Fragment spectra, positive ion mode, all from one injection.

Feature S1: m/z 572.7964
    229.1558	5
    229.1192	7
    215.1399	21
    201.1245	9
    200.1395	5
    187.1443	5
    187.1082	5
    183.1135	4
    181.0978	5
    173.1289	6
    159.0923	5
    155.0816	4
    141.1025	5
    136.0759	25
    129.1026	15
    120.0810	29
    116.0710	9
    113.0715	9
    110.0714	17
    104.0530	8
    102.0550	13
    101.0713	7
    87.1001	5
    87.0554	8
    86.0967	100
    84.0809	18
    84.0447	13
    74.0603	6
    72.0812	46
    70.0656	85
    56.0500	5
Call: By mass alone: 173.1289 C8H17N2O2+, 141.1025 C7H13N2O+, 136.0759 C8H10NO+, 120.0810 C8H10N+, 116.0710 C5H10NO2+, 113.0715 C5H9N2O+, 110.0714 C5H8N3+, 102.0550 C4H8NO2+, 101.0713 C4H9N2O+, 87.0554 C3H7N2O+, 86.0967 C5H12N+, 84.0809 C5H10N+, 84.0447 C4H6NO+, 74.0603 C3H8NO+, 72.0812 C4H10N+, 70.0656 C4H8N+. No confident formula. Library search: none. RT 189 s.

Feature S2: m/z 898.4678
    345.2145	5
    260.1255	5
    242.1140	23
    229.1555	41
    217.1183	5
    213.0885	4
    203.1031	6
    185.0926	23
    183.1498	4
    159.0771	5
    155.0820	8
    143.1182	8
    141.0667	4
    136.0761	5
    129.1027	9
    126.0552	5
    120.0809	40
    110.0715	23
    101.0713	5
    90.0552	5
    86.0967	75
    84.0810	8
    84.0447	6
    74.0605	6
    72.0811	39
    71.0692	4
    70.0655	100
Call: By mass alone: 155.0820 C7H11N2O2+, 143.1182 C7H15N2O+, 120.0809 C8H10N+, 110.0715 C5H8N3+, 86.0967 C5H12N+, 84.0810 C5H10N+, 84.0447 C4H6NO+, 74.0605 C3H8NO+, 72.0811 C4H10N+, 70.0655 C4H8N+. No confident formula. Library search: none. RT 197 s.

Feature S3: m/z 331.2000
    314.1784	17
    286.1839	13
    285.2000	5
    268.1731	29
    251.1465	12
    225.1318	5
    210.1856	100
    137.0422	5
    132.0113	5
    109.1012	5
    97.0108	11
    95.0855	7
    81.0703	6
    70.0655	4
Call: By mass alone: 95.0855 C7H11+, 81.0703 C6H9+. No confident formula. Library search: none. RT 223 s.

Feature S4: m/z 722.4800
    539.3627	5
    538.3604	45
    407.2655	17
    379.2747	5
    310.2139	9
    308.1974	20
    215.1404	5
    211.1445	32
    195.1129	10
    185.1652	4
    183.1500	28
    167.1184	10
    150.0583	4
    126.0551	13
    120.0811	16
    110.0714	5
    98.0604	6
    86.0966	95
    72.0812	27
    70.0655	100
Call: By mass alone: 167.1184 C9H15N2O+, 126.0551 C6H8NO2+, 120.0811 C8H10N+, 110.0714 C5H8N3+, 98.0604 C5H8NO+, 86.0966 C5H12N+, 72.0812 C4H10N+, 70.0655 C4H8N+. No confident formula. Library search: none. RT 224 s.

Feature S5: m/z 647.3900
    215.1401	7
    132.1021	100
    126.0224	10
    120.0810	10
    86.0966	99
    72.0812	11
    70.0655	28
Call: By mass alone: 132.1021 C6H14NO2+, 120.0810 C8H10N+, 86.0966 C5H12N+, 72.0812 C4H10N+, 70.0655 C4H8N+. No confident formula. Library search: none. RT 226 s.

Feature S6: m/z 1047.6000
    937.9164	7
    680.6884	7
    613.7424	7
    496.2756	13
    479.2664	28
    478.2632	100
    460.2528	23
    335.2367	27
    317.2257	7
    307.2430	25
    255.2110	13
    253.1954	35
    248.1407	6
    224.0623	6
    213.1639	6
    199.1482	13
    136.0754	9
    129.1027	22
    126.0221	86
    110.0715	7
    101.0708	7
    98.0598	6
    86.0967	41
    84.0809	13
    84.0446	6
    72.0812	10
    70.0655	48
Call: By mass alone: 110.0715 C5H8N3+, 101.0708 C4H9N2O+, 86.0967 C5H12N+, 84.0809 C5H10N+, 84.0446 C4H6NO+, 72.0812 C4H10N+, 70.0655 C4H8N+. No confident formula. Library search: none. RT 231 s.

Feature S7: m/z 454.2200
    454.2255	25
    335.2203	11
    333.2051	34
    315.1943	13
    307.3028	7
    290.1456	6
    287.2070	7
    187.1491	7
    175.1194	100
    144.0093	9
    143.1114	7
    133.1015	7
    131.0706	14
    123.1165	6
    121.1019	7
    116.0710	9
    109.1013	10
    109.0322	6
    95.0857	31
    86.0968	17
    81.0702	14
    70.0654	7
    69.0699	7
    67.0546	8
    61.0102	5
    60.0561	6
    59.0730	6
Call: By mass alone: 133.1015 C10H13+, 131.0706 C6H11O3+, 123.1165 C9H15+, 121.1019 C9H13+, 116.0710 C5H10NO2+, 109.1013 C8H13+, 95.0857 C7H11+, 86.0968 C5H12N+, 81.0702 C6H9+, 70.0654 C4H8N+, 69.0699 C5H9+, 67.0546 C5H7+. No confident formula. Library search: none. RT 262 s.

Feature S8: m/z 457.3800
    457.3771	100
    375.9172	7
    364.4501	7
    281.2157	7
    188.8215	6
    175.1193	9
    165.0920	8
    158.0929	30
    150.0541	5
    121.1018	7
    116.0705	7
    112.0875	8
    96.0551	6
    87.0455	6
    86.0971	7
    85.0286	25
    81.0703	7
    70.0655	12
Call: By mass alone: 165.0920 C10H13O2+, 121.1018 C9H13+, 116.0705 C5H10NO2+, 96.0551 C4H6N3+, 86.0971 C5H12N+, 85.0286 C4H5O2+, 81.0703 C6H9+, 70.0655 C4H8N+. No confident formula. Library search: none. RT 316 s.

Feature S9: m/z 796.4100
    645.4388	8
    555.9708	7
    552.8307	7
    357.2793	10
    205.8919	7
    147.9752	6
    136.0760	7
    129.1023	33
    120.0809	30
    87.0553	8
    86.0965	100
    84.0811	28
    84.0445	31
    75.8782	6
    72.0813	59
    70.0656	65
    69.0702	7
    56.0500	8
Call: By mass alone: 136.0760 C8H10NO+, 120.0809 C8H10N+, 87.0553 C3H7N2O+, 86.0965 C5H12N+, 84.0811 C5H10N+, 84.0445 C4H6NO+, 72.0813 C4H10N+, 70.0656 C4H8N+, 69.0702 C5H9+, 56.0500 C3H6N+. No confident formula. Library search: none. RT 340 s.

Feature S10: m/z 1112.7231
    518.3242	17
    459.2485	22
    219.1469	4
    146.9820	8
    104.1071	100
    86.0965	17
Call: By mass alone: 104.1071 C5H14NO+, 86.0965 C5H12N+. No confident formula. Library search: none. RT 382 s.

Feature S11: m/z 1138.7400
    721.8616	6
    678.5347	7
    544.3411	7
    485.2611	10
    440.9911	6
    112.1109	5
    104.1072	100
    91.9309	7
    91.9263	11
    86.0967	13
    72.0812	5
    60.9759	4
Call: By mass alone: 104.1072 C5H14NO+, 86.0967 C5H12N+, 72.0812 C4H10N+. No confident formula. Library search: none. RT 384 s.

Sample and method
Organism: Mus musculus
MS platform: Q Exactive
Study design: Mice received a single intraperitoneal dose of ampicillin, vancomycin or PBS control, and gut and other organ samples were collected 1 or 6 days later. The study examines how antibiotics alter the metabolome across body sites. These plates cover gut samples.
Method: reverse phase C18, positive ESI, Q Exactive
Material: ileum
Extract: methanol-water (1:1)
Dataset: ABX 3D Mouse Plates 1-16
